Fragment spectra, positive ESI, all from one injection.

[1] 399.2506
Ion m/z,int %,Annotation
187.1123,100.00,C13H15O+
173.1318,85.33,C13H17+
95.0857,66.62,C7H11+
81.0701,58.97,C6H9+
121.1005,49.96,C9H13+
243.0531,44.47,
160.9413,43.94,
229.8263,40.54,
57.0706,36.68,C4H9+
Identity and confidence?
Best ion formula, uncertain: C25H35O4+. A better scan would help confirm this. Observed at 10.6 min.
Ranked candidates: CCC(C(=O)C=C(C)C=CC=C(C)C=CC1=C(C)CCCC1(C)C)C(=O)OC=O as [M+H]+ (0.12); CC(C=CC1=C(C)CCCC1(C)C)=CC=CC(C)=CCOC(=O)C(C)=CC(=O)O as [M+H]+ (0.04); manoalide, CC(=CCCC1=CCC(C2=CC(=O)OC2O)OC1O)CCC1=C(C)CCCC1(C)C as [M+H-H2O]+ (0.03); none of these (0.81)

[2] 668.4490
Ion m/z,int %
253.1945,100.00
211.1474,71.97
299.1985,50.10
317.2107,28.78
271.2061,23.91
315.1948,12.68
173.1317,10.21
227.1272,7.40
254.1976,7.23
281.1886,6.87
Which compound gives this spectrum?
Low-mass fragments fit 173.1317 C13H17+. No confident formula. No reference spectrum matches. Observed at 10.9 min.

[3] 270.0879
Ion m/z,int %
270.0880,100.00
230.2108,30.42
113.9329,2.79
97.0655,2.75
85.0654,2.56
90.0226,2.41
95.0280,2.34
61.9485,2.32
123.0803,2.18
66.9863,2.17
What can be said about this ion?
Low-mass fragments fit 97.0655 C6H9O+, 85.0654 C5H9O+. No confident formula. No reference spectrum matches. Observed at 11.0 min.

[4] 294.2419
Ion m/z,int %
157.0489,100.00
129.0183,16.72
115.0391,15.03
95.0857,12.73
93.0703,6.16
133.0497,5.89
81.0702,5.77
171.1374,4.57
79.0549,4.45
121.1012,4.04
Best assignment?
Low-mass fragments fit 95.0857 C7H11+, 93.0703 C7H9+, 81.0702 C6H9+. No confident formula. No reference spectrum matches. Observed at 10.8 min.

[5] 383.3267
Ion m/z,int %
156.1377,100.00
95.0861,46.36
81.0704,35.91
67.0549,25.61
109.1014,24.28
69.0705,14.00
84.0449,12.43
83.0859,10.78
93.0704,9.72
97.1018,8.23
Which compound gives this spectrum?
Low-mass fragments fit 109.1014 C8H13+, 97.1018 C7H13+, 95.0861 C7H11+, 93.0704 C7H9+, 84.0449 C4H6NO+, 83.0859 C6H11+, 81.0704 C6H9+, 69.0705 C5H9+, 67.0549 C5H7+. Tentative formulas, best first: C22H43N2O3+, score 0.43. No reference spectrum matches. Observed at 11.6 min.

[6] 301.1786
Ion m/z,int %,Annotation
245.1166,100.00,C15H17O3+ (loss of C4H8)
189.0542,21.30,C11H9O3+
161.0593,17.21,C10H9O2+
227.1061,12.82,C15H15O2+ (loss of C4H10O)
246.1201,10.64,
217.1218,8.26,C14H17O2+ (loss of C5H8O)
175.0386,5.79,C10H7O3+
175.0749,5.32,C11H11O2+
203.0698,4.99,C12H11O3+ (loss of C7H14)
173.0592,4.92,C11H9O2+
What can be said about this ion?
[M+H]+ of C19H24O3; a weak lead is CCCC=CC=Cc1c(O)cc(C=CC(C)C)c(O)c1C=O or something close to it. Observed at 11.1 min.
Ranked candidates for C19H24O3 [M+H]+: CCCC=CC=Cc1c(O)cc(C=CC(C)C)c(O)c1C=O (0.33); none of these (0.67)

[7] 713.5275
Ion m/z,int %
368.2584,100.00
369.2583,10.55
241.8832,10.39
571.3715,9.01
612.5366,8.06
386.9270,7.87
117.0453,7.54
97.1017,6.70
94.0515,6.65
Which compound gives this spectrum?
Low-mass fragments fit 97.1017 C7H13+. Tentative formulas, best first: C39H73N2O9+, score 0.09. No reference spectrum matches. Observed at 13.1 min.

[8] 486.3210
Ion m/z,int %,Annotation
315.1940,100.00,C20H27O3+
187.1111,93.70,C13H15O+
109.1015,29.81,C8H13+
316.1983,18.65,
269.1900,10.73,C19H25O+
469.2930,7.03,C29H41O5+ (loss of NH3)
67.0550,6.50,C5H7+
95.0858,6.34,C7H11+
463.5331,5.81,
155.1061,5.58,C9H15O2+
What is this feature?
Likely formula C29H40O5 ([M+NH4]+, ion C29H44NO5+). Observed at 11.0 min.

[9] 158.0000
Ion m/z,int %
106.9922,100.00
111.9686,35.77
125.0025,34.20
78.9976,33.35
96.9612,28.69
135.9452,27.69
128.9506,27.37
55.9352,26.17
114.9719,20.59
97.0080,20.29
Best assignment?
No confident formula. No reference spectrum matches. Observed at 15.0 min.

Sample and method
Organisms in the study include: Bacteria, Fungi
Acquired on: Q Exactive Plus
Material: building material coupon swab
Setting: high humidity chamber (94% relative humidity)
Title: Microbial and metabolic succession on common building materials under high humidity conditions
Keywords: metabolomics, built environment
Repository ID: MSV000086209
